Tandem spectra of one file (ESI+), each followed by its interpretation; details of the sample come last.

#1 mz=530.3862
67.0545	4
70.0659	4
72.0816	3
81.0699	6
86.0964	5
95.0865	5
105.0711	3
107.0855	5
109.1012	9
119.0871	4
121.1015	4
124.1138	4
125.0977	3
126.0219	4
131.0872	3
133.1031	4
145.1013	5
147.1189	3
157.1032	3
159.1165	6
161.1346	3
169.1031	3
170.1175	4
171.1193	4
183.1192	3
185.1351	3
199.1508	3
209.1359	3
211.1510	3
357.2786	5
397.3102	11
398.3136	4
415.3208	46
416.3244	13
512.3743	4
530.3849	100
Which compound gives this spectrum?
Fragments with one fitting formula: 159.1165 C12H15+, 145.1013 C11H13+, 121.1015 C9H13+, 109.1012 C8H13+, 107.0855 C8H11+, 95.0865 C7H11+, 86.0964 C5H12N+, 81.0699 C6H9+, 72.0816 C4H10N+, 70.0659 C4H8N+, 67.0545 C5H7+. No formula scored well. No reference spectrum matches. RT 3.8 min.

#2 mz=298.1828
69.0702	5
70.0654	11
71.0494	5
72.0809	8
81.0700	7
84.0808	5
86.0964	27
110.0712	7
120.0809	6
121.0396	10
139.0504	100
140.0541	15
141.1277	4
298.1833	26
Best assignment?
Fragments with one fitting formula: 120.0809 C8H10N+, 86.0964 C5H12N+, 84.0808 C5H10N+, 81.0700 C6H9+, 72.0809 C4H10N+, 71.0494 C4H7O+, 70.0654 C4H8N+. Commonly read as 86.0964 (leucine or isoleucine immonium), though other structures fit. No formula scored well. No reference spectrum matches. RT 2.5 min.

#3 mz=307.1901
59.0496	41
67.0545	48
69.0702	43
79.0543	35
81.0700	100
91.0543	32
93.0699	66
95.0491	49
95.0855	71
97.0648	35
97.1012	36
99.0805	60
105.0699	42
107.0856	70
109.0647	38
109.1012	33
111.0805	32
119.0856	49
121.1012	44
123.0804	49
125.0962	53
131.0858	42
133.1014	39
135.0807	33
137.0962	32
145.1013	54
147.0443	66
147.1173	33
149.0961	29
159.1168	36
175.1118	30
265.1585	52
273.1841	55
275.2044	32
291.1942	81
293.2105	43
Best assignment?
Fragments with one fitting formula: 159.1168 C12H15+, 147.1173 C11H15+, 145.1013 C11H13+, 135.0807 C9H11O+, 133.1014 C10H13+, 131.0858 C10H11+, 121.1012 C9H13+, 119.0856 C9H11+, 109.1012 C8H13+, 107.0856 C8H11+, 105.0699 C8H9+, 97.1012 C7H13+, 95.0855 C7H11+, 93.0699 C7H9+, 91.0543 C7H7+, 81.0700 C6H9+, 79.0543 C6H7+, 69.0702 C5H9+, 67.0545 C5H7+, 59.0496 C3H7O+. Commonly read as 91.0543 (benzyl or tropylium), though other structures fit. No formula scored well. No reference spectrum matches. RT 3.0 min.

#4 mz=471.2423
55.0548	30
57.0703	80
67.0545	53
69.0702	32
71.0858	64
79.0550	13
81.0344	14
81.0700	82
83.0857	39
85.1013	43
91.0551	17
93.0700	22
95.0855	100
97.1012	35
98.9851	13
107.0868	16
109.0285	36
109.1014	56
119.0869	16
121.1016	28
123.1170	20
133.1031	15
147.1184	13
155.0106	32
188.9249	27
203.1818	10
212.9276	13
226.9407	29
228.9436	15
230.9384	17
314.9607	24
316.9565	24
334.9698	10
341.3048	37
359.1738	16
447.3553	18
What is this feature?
Fragments with one fitting formula: 123.1170 C9H15+, 121.1016 C9H13+, 109.1014 C8H13+, 97.1012 C7H13+, 95.0855 C7H11+, 93.0700 C7H9+, 91.0551 C7H7+, 85.1013 C6H13+, 83.0857 C6H11+, 81.0700 C6H9+, 81.0344 C5H5O+, 79.0550 C6H7+, 71.0858 C5H11+, 69.0702 C5H9+, 67.0545 C5H7+, 57.0703 C4H9+, 55.0548 C4H7+. Commonly read as 91.0551 (benzyl or tropylium), though other structures fit. Formula candidates: C20H39O12+, score 0.28. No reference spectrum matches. RT 7.8 min.

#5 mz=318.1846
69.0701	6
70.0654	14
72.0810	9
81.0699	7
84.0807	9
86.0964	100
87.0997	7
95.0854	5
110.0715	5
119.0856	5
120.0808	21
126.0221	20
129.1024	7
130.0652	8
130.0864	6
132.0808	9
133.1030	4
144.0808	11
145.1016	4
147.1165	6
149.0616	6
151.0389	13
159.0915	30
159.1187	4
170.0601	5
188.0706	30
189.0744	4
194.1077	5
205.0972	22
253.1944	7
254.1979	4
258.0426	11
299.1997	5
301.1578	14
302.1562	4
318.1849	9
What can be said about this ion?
Precursor loses NH3 to 301.1578. Fragments with one fitting formula: 147.1165 C11H15+, 144.0808 C10H10N+, 132.0808 C9H10N+, 130.0652 C9H8N+, 120.0808 C8H10N+, 86.0964 C5H12N+, 84.0807 C5H10N+, 81.0699 C6H9+, 72.0810 C4H10N+, 70.0654 C4H8N+, 69.0701 C5H9+. Commonly read as 120.0808 (phenylalanine immonium), 86.0964 (leucine or isoleucine immonium), though other structures fit. No formula scored well. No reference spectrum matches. RT 2.5 min.

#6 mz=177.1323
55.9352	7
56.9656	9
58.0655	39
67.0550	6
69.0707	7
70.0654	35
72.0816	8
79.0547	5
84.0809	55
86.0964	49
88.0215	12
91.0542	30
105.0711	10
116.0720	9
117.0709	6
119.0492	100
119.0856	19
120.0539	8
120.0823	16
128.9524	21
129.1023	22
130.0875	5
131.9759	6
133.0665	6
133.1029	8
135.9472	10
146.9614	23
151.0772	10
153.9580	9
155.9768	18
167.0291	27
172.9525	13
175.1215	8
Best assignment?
No formula scored well. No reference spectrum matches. RT 2.0 min.

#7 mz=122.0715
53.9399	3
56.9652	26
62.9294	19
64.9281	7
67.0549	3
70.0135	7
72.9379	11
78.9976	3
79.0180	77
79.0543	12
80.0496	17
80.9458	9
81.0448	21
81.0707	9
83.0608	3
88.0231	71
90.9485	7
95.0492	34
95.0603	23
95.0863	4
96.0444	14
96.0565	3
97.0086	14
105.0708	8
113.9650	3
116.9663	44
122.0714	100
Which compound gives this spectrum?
Best ion formula, uncertain: C6H8N3+. This spectrum alone may not be enough to confirm it. RT 8.3 min.

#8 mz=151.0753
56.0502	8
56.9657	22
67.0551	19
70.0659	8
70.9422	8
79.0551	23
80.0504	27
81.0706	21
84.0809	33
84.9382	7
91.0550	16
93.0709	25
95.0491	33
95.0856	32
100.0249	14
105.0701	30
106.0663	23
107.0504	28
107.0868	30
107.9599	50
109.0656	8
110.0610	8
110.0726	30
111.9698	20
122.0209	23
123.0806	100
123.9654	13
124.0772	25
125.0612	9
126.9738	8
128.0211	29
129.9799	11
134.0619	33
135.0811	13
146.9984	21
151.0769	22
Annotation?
Precursor loses CO to 123.0806, CO2 to 107.0868, CH2O2 to 105.0701, C2H4O2 to 91.0550. Fragments with one fitting formula: 135.0811 C9H11O+, 110.0610 C6H8NO+, 109.0656 C7H9O+, 105.0701 C8H9+, 95.0856 C7H11+, 93.0709 C7H9+, 91.0550 C7H7+, 81.0706 C6H9+, 80.0504 C5H6N+, 79.0551 C6H7+, 70.0659 C4H8N+, 67.0551 C5H7+, 56.0502 C3H6N+. Commonly read as 91.0550 (benzyl or tropylium), though other structures fit. No formula scored well. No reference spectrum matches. RT 1.5 min.

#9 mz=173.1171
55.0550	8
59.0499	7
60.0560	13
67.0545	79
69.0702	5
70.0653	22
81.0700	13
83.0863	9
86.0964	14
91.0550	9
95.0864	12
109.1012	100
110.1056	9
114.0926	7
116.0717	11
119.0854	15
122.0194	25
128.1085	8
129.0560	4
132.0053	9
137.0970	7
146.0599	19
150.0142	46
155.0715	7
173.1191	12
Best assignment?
Precursor loses 3 H2O to 119.0854, CH2O2 + H2O to 109.1012. Fragments with one fitting formula: 109.1012 C8H13+, 95.0864 C7H11+, 83.0863 C6H11+, 81.0700 C6H9+, 67.0545 C5H7+, 59.0499 C3H7O+, 55.0550 C4H7+. No formula scored well. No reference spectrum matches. RT 2.6 min.

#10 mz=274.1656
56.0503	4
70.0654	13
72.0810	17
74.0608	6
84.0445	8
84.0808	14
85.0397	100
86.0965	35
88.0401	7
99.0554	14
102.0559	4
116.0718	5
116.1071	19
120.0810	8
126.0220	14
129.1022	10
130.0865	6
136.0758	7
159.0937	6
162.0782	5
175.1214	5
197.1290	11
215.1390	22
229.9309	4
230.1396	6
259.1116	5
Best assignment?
Fragments with one fitting formula: 99.0554 C4H7N2O+, 88.0401 C3H6NO2+, 86.0965 C5H12N+, 85.0397 C3H5N2O+, 84.0808 C5H10N+, 84.0445 C4H6NO+, 74.0608 C3H8NO+, 72.0810 C4H10N+, 70.0654 C4H8N+. Commonly read as 86.0965 (leucine or isoleucine immonium), though other structures fit. Formula candidates: C14H20N5O+, score 0.09. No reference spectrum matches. RT 1.5 min.

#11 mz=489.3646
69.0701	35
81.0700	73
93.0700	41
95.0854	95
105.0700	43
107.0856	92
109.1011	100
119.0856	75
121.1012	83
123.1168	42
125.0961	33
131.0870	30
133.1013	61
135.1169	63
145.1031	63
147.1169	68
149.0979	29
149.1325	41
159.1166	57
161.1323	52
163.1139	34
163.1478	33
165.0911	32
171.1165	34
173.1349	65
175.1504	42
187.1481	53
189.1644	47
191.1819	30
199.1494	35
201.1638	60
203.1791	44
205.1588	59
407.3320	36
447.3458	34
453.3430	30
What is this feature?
Precursor loses 2 H2O to 453.3430. Fragments with one fitting formula: 171.1165 C13H15+, 163.1478 C12H19+, 161.1323 C12H17+, 159.1166 C12H15+, 149.1325 C11H17+, 147.1169 C11H15+, 135.1169 C10H15+, 133.1013 C10H13+, 123.1168 C9H15+, 121.1012 C9H13+, 119.0856 C9H11+, 109.1011 C8H13+, 107.0856 C8H11+, 105.0700 C8H9+, 95.0854 C7H11+, 93.0700 C7H9+, 81.0700 C6H9+, 69.0701 C5H9+. No formula scored well. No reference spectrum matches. RT 4.3 min.

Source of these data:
Organism: Mus musculus
Mass spectrometer: Q-Exactive
Preparation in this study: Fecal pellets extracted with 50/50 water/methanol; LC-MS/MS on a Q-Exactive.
Latitude and longitude as deposited: 32.84 N, 117.26 W
Extract: 50/50 water/methanol
Time: collection 9
Cage: 1
Dose: 8 weeks
Treatment: intermittent hypoxia (IHH)
Genotype: LDLR knockout
Medium: high-fat diet
Material: feces
Setting: In chamber
Dataset: Mouse Fecal Metabolites
MassIVE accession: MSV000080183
